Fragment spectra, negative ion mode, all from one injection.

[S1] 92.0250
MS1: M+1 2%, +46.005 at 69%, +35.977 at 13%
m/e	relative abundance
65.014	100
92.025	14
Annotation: C4H2N3-; most likely C4H3N3 as [M-H]-. No structure assigned. Likely class: Organonitrogen compounds. A better scan would help confirm this. RT = 6.5 min Energy setting: 40.
Structure candidates for C4H3N3 [M-H]-, most likely first: 2-(aminomethylidene)propanedinitrile, N#CC(C#N)=CN, p=0.43 | 2-aminobut-2-enedinitrile, N#CC=C(N)C#N, p=0.04 | 1H-pyrazole-4-carbonitrile, N#Cc1cn[nH]c1, p=0.03 | other, p=0.50

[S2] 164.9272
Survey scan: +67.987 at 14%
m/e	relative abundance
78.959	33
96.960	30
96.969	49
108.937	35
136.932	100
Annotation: Likely inorganic or metal-containing ion. RT = 6.6 min Energy setting: 40.

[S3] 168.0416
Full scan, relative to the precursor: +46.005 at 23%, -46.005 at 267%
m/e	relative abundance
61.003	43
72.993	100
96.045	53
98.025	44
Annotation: Tentative composition C6H6N3O3-. A better scan would help confirm this. RT = 6.8 min Energy setting: 40.

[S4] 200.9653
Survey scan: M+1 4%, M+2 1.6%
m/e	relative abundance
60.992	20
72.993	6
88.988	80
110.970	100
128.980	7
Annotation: Likely inorganic or metal-containing ion. RT = 6.5 min Energy setting: 40.

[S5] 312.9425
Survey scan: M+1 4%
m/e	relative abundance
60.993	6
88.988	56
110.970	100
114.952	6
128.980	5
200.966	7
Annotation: Likely inorganic or metal-containing ion. RT = 6.5 min Energy setting: 40.

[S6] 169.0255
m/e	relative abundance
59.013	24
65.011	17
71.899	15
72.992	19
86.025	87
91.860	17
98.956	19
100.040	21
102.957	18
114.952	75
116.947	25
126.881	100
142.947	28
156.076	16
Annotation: Tentative composition C6H5N2O4-. A better scan would help confirm this. Much of the strong signal is not assigned to this ion. The spectrum may be mixed. RT = 6.7 min Energy setting: 40.

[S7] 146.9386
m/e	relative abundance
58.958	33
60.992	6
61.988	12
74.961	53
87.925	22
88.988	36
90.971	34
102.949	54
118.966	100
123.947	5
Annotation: Likely inorganic or metal-containing ion. The spectrum may be mixed. RT = 6.5 min Energy setting: 40.

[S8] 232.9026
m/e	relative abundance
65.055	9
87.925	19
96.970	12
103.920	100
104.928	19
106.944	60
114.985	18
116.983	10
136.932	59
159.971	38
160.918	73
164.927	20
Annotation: Likely inorganic or metal-containing ion. The spectrum may be mixed. RT = 6.6 min Energy setting: 40.

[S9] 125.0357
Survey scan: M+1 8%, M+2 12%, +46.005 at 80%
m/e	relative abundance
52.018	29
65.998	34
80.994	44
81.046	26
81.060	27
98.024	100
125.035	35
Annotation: C5H5N2O2-; most likely C5H6N2O2 as [M-H]-. No structure assigned. RT = 6.4 min Energy setting: 40.

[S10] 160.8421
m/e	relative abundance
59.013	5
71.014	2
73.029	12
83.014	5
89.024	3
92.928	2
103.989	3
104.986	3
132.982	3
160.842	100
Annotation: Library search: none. Formula: undetermined. RT = 6.6 min Energy setting: 40.

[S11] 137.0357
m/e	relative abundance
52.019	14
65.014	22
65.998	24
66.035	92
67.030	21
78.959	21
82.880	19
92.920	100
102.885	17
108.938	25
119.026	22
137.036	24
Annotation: The ion is C6H5N2O2-. The spectrum may be mixed. RT = 6.7 min Energy setting: 40.

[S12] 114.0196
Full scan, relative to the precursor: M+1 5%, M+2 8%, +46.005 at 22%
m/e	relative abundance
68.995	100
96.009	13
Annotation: C4H4NO3-; most likely C4H5NO3 as [M-H]-. No structure assigned. Much of the strong signal is not assigned to this ion. RT = 6.6 min Energy setting: 40.

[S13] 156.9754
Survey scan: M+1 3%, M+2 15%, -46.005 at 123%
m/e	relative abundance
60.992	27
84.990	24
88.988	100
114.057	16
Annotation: Reads as magnesium adduct ion (MgC5H2O3Na-). RT = 6.6 min Energy setting: 40.

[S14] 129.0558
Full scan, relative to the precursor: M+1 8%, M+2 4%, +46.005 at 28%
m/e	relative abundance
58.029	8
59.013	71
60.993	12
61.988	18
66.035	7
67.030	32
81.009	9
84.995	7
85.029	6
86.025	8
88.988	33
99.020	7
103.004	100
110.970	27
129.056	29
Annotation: The ion is C6H9O3-. A better scan would help confirm this. Much of the strong signal is not assigned to this ion. RT = 6.8 min Energy setting: 40.

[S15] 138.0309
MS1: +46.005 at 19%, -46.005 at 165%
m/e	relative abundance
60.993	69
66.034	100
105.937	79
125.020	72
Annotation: The ion is C5H4N3O2-. A better scan would help confirm this. Much of the strong signal is not assigned to this ion. RT = 6.5 min Energy setting: 40.

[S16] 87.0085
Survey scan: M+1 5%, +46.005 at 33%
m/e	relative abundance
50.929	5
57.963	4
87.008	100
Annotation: Tentative composition C3H3O3-. This ion alone may not settle the call. RT = 6.6 min Energy setting: 40.

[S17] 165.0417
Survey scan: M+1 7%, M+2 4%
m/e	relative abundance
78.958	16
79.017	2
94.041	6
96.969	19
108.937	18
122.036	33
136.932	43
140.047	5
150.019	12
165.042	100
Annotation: C6H5N4O2-; most likely C6H6N4O2 as [M-H]-. No structure assigned. RT = 6.4 min Energy setting: 40.

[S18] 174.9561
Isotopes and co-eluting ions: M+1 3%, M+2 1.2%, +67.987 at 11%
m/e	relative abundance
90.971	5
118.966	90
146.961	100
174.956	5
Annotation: Reads as calcium adduct ion (CaC3H3O6-). RT = 6.7 min Energy setting: 40.

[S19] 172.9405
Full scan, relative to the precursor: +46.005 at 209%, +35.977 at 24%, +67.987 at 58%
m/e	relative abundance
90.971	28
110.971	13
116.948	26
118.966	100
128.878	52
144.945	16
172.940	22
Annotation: Likely inorganic or metal-containing ion. RT = 6.7 min Energy setting: 40.

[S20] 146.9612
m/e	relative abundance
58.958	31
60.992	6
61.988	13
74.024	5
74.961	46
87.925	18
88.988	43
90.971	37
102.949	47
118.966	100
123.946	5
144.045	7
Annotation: Likely inorganic or metal-containing ion. The spectrum may be mixed. RT = 6.5 min Energy setting: 40.

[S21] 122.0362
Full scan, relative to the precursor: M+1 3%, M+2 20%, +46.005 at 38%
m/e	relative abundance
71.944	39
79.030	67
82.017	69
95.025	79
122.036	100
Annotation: C5H4N3O-; most likely C5H5N3O as [M-H]-. No structure assigned. RT = 6.5 min Energy setting: 40.

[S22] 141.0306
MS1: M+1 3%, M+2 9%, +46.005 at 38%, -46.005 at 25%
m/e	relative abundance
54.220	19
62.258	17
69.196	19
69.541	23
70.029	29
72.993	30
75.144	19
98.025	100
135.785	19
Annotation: The ion is C5H5N2O3-. RT = 6.5 min Energy setting: 40.

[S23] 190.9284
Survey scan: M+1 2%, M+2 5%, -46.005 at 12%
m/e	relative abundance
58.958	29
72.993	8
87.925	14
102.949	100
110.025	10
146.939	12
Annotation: Likely inorganic or metal-containing ion. RT = 6.6 min Energy setting: 40.

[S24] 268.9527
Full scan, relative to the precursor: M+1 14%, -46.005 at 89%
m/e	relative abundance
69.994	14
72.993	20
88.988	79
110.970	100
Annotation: Likely inorganic or metal-containing ion. RT = 6.5 min Energy setting: 40.

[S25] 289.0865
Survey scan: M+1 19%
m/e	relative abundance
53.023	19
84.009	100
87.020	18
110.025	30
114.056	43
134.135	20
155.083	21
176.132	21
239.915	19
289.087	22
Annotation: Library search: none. Ranked ion formulas (unconfirmed): C11H17N2O5S- (64% of fragment height). RT = 6.7 min Energy setting: 40.

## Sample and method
Source: Canis lupus familiaris
MS platform: Thermo Q Exactive Orbitrap
Study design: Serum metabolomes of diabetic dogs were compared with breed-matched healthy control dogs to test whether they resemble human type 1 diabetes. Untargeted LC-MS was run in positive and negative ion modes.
Material: serum
Sample: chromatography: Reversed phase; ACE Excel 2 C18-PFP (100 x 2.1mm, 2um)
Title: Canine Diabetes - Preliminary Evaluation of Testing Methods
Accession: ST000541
